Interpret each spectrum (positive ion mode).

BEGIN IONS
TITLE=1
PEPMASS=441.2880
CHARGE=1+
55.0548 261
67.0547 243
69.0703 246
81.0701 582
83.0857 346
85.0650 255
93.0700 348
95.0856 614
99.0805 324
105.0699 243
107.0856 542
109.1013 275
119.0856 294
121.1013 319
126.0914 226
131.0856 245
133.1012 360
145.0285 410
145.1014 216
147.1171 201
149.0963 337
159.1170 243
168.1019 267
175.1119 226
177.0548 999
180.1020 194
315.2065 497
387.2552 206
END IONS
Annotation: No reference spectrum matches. No confident formula. Losses from the precursor: 3 H2O to 387.2552. By mass alone: 159.1170 C12H15+, 147.1171 C11H15+, 145.1014 C11H13+, 131.0856 C10H11+, 119.0856 C9H11+, 109.1013 C8H13+, 107.0856 C8H11+, 105.0699 C8H9+, 95.0856 C7H11+, 93.0700 C7H9+, 83.0857 C6H11+, 81.0701 C6H9+, 69.0703 C5H9+, 67.0547 C5H7+, 55.0548 C4H7+. Eluted at 232 s.

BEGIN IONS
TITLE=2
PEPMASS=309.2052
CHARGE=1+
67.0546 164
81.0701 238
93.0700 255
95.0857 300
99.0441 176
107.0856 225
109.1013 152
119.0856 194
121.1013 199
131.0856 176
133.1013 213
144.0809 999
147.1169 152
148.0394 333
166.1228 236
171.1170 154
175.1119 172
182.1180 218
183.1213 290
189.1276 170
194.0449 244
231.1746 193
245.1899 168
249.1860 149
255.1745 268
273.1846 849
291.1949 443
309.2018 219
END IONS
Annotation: Ion formula C18H29O4+; adduct and structure open. A better scan would help confirm this. (p = 0.97). Eluted at 232 s.
Peaks:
- 67.0546 C5H7+
- 81.0701 C6H9+
- 93.0700 C7H9+
- 95.0857 C7H11+
- 99.0441 C5H7O2+
- 107.0856 C8H11+
- 109.1013 C8H13+
- 119.0856 C9H11+
- 131.0856 C10H11+
- 147.1169 C11H15+
- 175.1119 C12H15O+
- 189.1276 C13H17O+
- 231.1746 C16H23O+ (C2H6O3 lost)
- 245.1899 C17H25O+ (CH2O2 + H2O lost)
- 249.1860 C16H25O2+ (C2H4O2 lost)
- 255.1745 C18H23O+ (3 H2O lost)
- 273.1846 C18H25O2+ (2 H2O lost)
- 291.1949 C18H27O3+ (H2O lost)

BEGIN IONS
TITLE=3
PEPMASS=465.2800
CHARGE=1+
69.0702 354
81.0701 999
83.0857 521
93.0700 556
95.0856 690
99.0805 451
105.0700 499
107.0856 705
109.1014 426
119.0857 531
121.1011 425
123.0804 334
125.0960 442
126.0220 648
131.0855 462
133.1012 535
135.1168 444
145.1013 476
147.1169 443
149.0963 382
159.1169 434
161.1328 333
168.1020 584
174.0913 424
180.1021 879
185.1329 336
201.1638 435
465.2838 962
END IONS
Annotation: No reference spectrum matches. Formula candidates: C21H41N2O9+ (score 0.13, explains 100%). By mass alone: 161.1328 C12H17+, 159.1169 C12H15+, 147.1169 C11H15+, 145.1013 C11H13+, 135.1168 C10H15+, 131.0855 C10H11+, 119.0857 C9H11+, 109.1014 C8H13+, 107.0856 C8H11+, 105.0700 C8H9+, 95.0856 C7H11+, 93.0700 C7H9+, 83.0857 C6H11+, 81.0701 C6H9+, 69.0702 C5H9+. Eluted at 232 s.

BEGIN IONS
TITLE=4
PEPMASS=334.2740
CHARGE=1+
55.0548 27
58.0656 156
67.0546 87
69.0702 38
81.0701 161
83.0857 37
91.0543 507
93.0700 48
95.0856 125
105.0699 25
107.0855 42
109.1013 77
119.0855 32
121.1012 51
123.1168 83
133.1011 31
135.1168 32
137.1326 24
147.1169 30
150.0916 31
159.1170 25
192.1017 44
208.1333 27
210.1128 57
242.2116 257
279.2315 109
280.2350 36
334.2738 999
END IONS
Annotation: Likely formula C21H36NO2 ([M]+, ion C21H36NO2+). (p = 0.85). Eluted at 233 s.
Structure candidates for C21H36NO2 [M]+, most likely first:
- C[N+](C)(CCCCCCCCCCCC(=O)O)Cc1ccccc1 (in silico), p=0.22
- other, p=0.78
Peaks:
- 55.0548 C4H7+
- 58.0656 C3H8N+
- 67.0546 C5H7+
- 69.0702 C5H9+
- 81.0701 C6H9+
- 83.0857 C6H11+
- 91.0543 C7H7+
- 93.0700 C7H9+
- 95.0856 C7H11+
- 105.0699 C8H9+
- 107.0855 C8H11+
- 109.1013 C8H13+
- 119.0855 C9H11+
- 123.1168 C9H15+
- 135.1168 C10H15+
- 137.1326 C10H17+
- 147.1169 C11H15+
- 150.0916 C9H12NO+
- 159.1170 C12H15+
- 192.1017 C11H14NO2+
- 208.1333 C12H18NO2+
- 242.2116 C14H28NO2+ (C7H8 lost)
- 279.2315 C18H31O2+ (C3H5N lost)
- 334.2738 C21H36NO2+ precursor

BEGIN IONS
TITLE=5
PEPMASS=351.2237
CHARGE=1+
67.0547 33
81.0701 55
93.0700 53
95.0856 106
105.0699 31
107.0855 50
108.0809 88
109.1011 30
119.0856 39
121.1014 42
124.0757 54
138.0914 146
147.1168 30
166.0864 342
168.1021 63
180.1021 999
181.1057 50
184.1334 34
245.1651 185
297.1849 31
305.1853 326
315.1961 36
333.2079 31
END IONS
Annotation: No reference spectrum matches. No confident formula. By mass alone: 108.0809 C7H10N+, 95.0856 C7H11+, 93.0700 C7H9+, 81.0701 C6H9+. Eluted at 234 s.

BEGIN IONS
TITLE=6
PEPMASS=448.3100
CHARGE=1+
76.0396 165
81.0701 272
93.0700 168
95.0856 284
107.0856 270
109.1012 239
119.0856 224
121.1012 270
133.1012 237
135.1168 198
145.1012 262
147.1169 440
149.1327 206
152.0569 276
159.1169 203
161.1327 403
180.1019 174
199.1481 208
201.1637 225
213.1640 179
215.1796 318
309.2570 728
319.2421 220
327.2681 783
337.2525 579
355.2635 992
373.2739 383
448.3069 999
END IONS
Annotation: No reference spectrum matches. No confident formula. By mass alone: 161.1327 C12H17+, 159.1169 C12H15+, 149.1327 C11H17+, 147.1169 C11H15+, 145.1012 C11H13+, 135.1168 C10H15+, 119.0856 C9H11+, 109.1012 C8H13+, 107.0856 C8H11+, 95.0856 C7H11+, 93.0700 C7H9+, 81.0701 C6H9+, 76.0396 C2H6NO2+. Eluted at 235 s.

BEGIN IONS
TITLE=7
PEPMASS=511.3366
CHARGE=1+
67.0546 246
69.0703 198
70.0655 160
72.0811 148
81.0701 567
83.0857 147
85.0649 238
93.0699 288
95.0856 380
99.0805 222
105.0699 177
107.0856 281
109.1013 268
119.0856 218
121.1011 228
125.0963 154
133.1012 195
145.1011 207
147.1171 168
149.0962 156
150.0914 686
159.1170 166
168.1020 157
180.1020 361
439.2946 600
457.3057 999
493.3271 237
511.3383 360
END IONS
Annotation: Best ion formula, uncertain: C27H47N2O7+. (p = 0.60). Eluted at 235 s.
Peaks:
- 67.0546 C5H7+
- 69.0703 C5H9+
- 70.0655 C4H8N+
- 72.0811 C4H10N+
- 81.0701 C6H9+
- 83.0857 C6H11+
- 85.0649 C5H9O+
- 93.0699 C7H9+
- 95.0856 C7H11+
- 99.0805 C6H11O+
- 105.0699 C8H9+
- 107.0856 C8H11+
- 109.1013 C8H13+
- 119.0856 C9H11+
- 125.0963 C8H13O+
- 145.1011 C11H13+
- 147.1171 C11H15+
- 149.0962 C10H13O+
- 150.0914 C9H12NO+
- 159.1170 C12H15+
- 168.1020 C9H14NO2+
- 180.1020 C10H14NO2+
- 439.2946 C27H39N2O3+ (H8O4 lost)
- 457.3057 C27H41N2O4+ (3 H2O lost)
- 493.3271 C27H45N2O6+ (H2O lost)
- 511.3383 C27H47N2O7+ precursor

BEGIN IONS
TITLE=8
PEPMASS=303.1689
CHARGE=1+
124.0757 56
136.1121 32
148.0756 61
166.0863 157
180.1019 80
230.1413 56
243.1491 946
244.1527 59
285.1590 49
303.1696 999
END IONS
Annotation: [M+H]+ of C17H22N2O3; a weak lead is CCC1=C(C)C(=O)NC1=Cc1[nH]c(C)c(CCC(=O)O)c1C or something close to it. Likely class: Tetrapyrroles and derivatives. (p = 0.52). Eluted at 236 s.
Structure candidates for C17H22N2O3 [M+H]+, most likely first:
- CCC1=C(C)C(=O)NC1=Cc1[nH]c(C)c(CCC(=O)O)c1C, p=0.29
- CCC1=C(CC)C(=Cc2[nH]cc(CCC(=O)O)c2C)NC1=O, p=0.05
- CCC1=C(C)C(=O)NC1=Cc1cc(C)c(CCCC(=O)O)[nH]1, p=0.04
- other, p=0.62
Peaks:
- 124.0757 C7H10NO+
- 148.0756 C9H10NO+
- 166.0863 C9H12NO2+
- 180.1019 C10H14NO2+
- 243.1491 C15H19N2O+ (C2H4O2 lost)
- 285.1590 C17H21N2O2+ (H2O lost)
- 303.1696 C17H23N2O3+ precursor

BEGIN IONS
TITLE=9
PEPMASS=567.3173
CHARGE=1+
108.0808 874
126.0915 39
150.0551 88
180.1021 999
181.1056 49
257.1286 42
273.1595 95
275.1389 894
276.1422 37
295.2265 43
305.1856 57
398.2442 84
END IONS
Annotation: Best ion formula, uncertain: C30H47O10+. A better scan would help confirm this. Much of the strong signal is not assigned to this ion. Eluted at 238 s.

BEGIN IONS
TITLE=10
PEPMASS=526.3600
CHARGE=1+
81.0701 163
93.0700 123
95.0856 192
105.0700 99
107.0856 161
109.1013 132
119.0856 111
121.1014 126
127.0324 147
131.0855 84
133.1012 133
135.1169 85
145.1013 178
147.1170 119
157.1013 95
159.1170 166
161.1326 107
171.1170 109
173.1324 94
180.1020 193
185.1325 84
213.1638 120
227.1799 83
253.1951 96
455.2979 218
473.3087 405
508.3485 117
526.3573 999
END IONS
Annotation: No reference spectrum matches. Formula candidates: C25H52NO10+ (score 0.60, explains 95%). If C25H52NO10+: fragments: 508.3485 C25H50NO9+, 473.3087 C25H45O8+, 455.2979 C25H43O7+, 253.1951 C19H25+, 227.1799 C17H23+, 213.1638 C16H21+, 185.1325 C14H17+, 180.1020 C10H14NO2+, 173.1324 C13H17+, 171.1170 C13H15+, 161.1326 C12H17+, 159.1170 C12H15+, 157.1013 C12H13+, 147.1170 C11H15+, 145.1013 C11H13+, 135.1169 C10H15+, 131.0855 C10H11+, 119.0856 C9H11+, 109.1013 C8H13+, 107.0856 C8H11+, 105.0700 C8H9+, 95.0856 C7H11+, 93.0700 C7H9+, 81.0701 C6H9+. Losses from the precursor: H2O to 508.3485. Eluted at 239 s.

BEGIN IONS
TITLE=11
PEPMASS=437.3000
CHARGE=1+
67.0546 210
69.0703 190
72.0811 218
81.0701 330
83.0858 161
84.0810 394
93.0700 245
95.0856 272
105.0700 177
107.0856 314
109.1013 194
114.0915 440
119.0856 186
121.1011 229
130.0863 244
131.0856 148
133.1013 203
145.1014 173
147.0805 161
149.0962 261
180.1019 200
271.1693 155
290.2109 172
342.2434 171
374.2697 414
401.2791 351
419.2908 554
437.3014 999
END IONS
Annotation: Likely formula C24H40N2O5 ([M+H]+, ion C24H41N2O5+). (p = 0.76). Eluted at 239 s.
Peaks:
- 67.0546 C5H7+
- 69.0703 C5H9+
- 72.0811 C4H10N+
- 81.0701 C6H9+
- 83.0858 C6H11+
- 84.0810 C5H10N+
- 93.0700 C7H9+
- 95.0856 C7H11+
- 105.0700 C8H9+
- 107.0856 C8H11+
- 109.1013 C8H13+
- 114.0915 C6H12NO+
- 119.0856 C9H11+
- 130.0863 C6H12NO2+
- 131.0856 C10H11+
- 145.1014 C11H13+
- 147.0805 C10H11O+
- 149.0962 C10H13O+
- 180.1019 C10H14NO2+
- 290.2109 C18H28NO2+
- 342.2434 C22H32NO2+ (C2H9NO3 lost)
- 374.2697 C23H36NO3+ (CH5NO2 lost)
- 401.2791 C24H37N2O3+ (2 H2O lost)
- 419.2908 C24H39N2O4+ (H2O lost)
- 437.3014 C24H41N2O5+ precursor

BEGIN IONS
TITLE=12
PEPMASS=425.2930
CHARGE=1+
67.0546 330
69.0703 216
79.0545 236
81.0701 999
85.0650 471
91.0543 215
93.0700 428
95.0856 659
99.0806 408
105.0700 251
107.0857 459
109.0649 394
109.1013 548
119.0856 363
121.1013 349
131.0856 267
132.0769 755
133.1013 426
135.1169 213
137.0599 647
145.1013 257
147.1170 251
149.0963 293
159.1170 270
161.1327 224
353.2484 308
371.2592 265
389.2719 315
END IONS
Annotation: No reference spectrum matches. No confident formula. Losses from the precursor: 2 H2O to 389.2719. By mass alone: 161.1327 C12H17+, 159.1170 C12H15+, 147.1170 C11H15+, 145.1013 C11H13+, 135.1169 C10H15+, 131.0856 C10H11+, 119.0856 C9H11+, 109.1013 C8H13+, 107.0857 C8H11+, 105.0700 C8H9+, 95.0856 C7H11+, 93.0700 C7H9+, 91.0543 C7H7+, 81.0701 C6H9+, 79.0545 C6H7+, 69.0703 C5H9+, 67.0546 C5H7+. Eluted at 239 s.

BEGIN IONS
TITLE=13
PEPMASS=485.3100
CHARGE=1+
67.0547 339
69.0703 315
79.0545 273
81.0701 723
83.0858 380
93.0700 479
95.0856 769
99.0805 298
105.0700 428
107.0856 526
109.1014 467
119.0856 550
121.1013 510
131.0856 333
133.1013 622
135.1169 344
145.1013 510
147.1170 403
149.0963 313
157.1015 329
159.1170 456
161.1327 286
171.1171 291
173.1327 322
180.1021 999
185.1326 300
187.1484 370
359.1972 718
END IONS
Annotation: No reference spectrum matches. No confident formula. By mass alone: 173.1327 C13H17+, 171.1171 C13H15+, 161.1327 C12H17+, 159.1170 C12H15+, 157.1015 C12H13+, 147.1170 C11H15+, 145.1013 C11H13+, 135.1169 C10H15+, 131.0856 C10H11+, 119.0856 C9H11+, 109.1014 C8H13+, 107.0856 C8H11+, 105.0700 C8H9+, 95.0856 C7H11+, 93.0700 C7H9+, 83.0858 C6H11+, 81.0701 C6H9+, 79.0545 C6H7+, 69.0703 C5H9+, 67.0547 C5H7+. Eluted at 239 s.

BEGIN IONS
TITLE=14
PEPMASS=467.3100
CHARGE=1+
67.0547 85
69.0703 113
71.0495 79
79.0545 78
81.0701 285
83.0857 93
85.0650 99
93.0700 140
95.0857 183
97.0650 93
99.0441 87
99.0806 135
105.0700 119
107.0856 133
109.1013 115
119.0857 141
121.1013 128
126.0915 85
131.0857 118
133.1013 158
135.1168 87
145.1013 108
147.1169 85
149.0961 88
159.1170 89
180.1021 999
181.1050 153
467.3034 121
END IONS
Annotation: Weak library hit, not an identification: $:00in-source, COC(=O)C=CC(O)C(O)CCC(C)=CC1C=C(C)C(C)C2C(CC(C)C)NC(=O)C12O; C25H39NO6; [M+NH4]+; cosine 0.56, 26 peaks. Formula candidates: C25H43N2O6+ (score 0.44, explains 95%). By mass alone: 159.1170 C12H15+, 147.1169 C11H15+, 145.1013 C11H13+, 135.1168 C10H15+, 131.0857 C10H11+, 119.0857 C9H11+, 109.1013 C8H13+, 107.0856 C8H11+, 105.0700 C8H9+, 95.0857 C7H11+, 93.0700 C7H9+, 83.0857 C6H11+, 81.0701 C6H9+, 79.0545 C6H7+, 71.0495 C4H7O+, 69.0703 C5H9+, 67.0547 C5H7+. Eluted at 240 s.

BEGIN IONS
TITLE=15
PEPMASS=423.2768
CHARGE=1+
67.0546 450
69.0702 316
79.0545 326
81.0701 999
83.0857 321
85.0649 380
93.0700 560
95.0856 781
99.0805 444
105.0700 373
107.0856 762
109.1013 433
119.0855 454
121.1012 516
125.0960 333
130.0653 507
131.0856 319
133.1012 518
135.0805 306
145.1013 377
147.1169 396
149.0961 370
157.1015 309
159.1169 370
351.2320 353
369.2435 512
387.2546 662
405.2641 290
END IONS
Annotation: Best ion formula, uncertain: C24H39O6+. This ion alone may not settle the call. (p = 0.85). Eluted at 242 s.
Peaks:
- 67.0546 C5H7+
- 69.0702 C5H9+
- 79.0545 C6H7+
- 81.0701 C6H9+
- 83.0857 C6H11+
- 85.0649 C5H9O+
- 93.0700 C7H9+
- 95.0856 C7H11+
- 99.0805 C6H11O+
- 105.0700 C8H9+
- 107.0856 C8H11+
- 109.1013 C8H13+
- 119.0855 C9H11+
- 125.0960 C8H13O+
- 131.0856 C10H11+
- 135.0805 C9H11O+
- 145.1013 C11H13+
- 147.1169 C11H15+
- 149.0961 C10H13O+
- 157.1015 C12H13+
- 159.1169 C12H15+
- 351.2320 C24H31O2+ (H8O4 lost)
- 369.2435 C24H33O3+ (3 H2O lost)
- 387.2546 C24H35O4+ (2 H2O lost)
- 405.2641 C24H37O5+ (H2O lost)

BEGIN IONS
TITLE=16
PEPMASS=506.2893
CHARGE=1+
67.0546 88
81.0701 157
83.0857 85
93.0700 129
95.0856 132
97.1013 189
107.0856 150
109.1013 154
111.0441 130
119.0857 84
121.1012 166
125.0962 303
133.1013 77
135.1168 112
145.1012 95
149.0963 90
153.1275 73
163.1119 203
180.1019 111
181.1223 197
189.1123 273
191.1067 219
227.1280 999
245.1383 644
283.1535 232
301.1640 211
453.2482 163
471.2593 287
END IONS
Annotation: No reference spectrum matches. No confident formula. By mass alone: 145.1012 C11H13+, 135.1168 C10H15+, 119.0857 C9H11+, 109.1013 C8H13+, 107.0856 C8H11+, 97.1013 C7H13+, 95.0856 C7H11+, 93.0700 C7H9+, 83.0857 C6H11+, 81.0701 C6H9+, 67.0546 C5H7+. Eluted at 243 s.

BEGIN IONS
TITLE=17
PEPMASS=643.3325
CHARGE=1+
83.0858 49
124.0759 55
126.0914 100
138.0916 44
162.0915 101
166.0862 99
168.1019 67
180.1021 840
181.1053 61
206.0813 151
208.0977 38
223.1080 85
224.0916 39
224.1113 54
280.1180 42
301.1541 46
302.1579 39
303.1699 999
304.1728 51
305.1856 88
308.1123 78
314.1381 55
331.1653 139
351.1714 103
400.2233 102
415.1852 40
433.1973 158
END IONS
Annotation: Likely formula C33H46N4O9 ([M+H]+, ion C33H47N4O9+). A better scan would help confirm this. (p = 0.75). Eluted at 243 s.
Peaks:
- 83.0858 C6H11+
- 124.0759 C7H10NO+
- 126.0914 C7H12NO+
- 138.0916 C8H12NO+
- 162.0915 C10H12NO+
- 166.0862 C9H12NO2+
- 168.1019 C9H14NO2+
- 180.1021 C10H14NO2+
- 206.0813 C11H12NO3+
- 223.1080 C11H15N2O3+
- 280.1180 C14H18NO5+
- 301.1541 C17H21N2O3+
- 303.1699 C17H23N2O3+
- 305.1856 C17H25N2O3+
- 308.1123 C15H18NO6+
- 314.1381 C18H20NO4+
- 331.1653 C18H23N2O4+
- 351.1714 C21H23N2O3+
- 400.2233 C22H30N3O4+
- 433.1973 C22H29N2O7+

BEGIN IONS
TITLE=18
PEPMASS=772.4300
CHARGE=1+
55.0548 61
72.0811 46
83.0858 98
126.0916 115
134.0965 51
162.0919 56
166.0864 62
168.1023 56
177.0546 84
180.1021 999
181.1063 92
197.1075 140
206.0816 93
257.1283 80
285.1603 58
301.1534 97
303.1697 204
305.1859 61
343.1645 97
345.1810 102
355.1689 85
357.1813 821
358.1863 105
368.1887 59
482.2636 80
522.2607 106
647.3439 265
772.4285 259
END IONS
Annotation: Best ion formula, uncertain: C43H58N5O8+. (p = 0.50). Eluted at 243 s.
Peaks:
- 55.0548 C4H7+
- 72.0811 C4H10N+
- 83.0858 C6H11+
- 126.0916 C7H12NO+
- 134.0965 C9H12N+
- 162.0919 C10H12NO+
- 166.0864 C9H12NO2+
- 168.1023 C9H14NO2+
- 177.0546 C10H9O3+
- 180.1021 C10H14NO2+
- 197.1075 C13H13N2+
- 206.0816 C11H12NO3+
- 257.1283 C15H17N2O2+
- 285.1603 C17H21N2O2+
- 303.1697 C17H23N2O3+
- 305.1859 C17H25N2O3+
- 343.1645 C19H23N2O4+
- 345.1810 C19H25N2O4+
- 355.1689 C25H23O2+
- 357.1813 C20H25N2O4+
- 522.2607 C29H36N3O6+
- 647.3439 C36H47N4O7+
- 772.4285 C43H58N5O8+ precursor

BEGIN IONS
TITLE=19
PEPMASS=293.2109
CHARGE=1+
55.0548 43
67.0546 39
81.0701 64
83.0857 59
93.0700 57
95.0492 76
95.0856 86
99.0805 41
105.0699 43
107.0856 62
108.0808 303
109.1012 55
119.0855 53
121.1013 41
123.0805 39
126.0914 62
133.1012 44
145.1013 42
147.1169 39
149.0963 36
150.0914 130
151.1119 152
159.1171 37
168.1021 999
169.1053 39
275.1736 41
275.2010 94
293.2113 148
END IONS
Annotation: Ion formula C18H29O3+; adduct and structure open. May be an in-source fragment. Much of the strong signal is not assigned to this ion. Eluted at 244 s.

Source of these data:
Source: Homo sapiens
Acquired on: Q Exactive
Extract: ethanol-water (9:1)
Material: feces
Clinical group: healthy
Method: C18 positive ESI, Q Exactive
Project: Amerindians UrbanizationGradient
Repository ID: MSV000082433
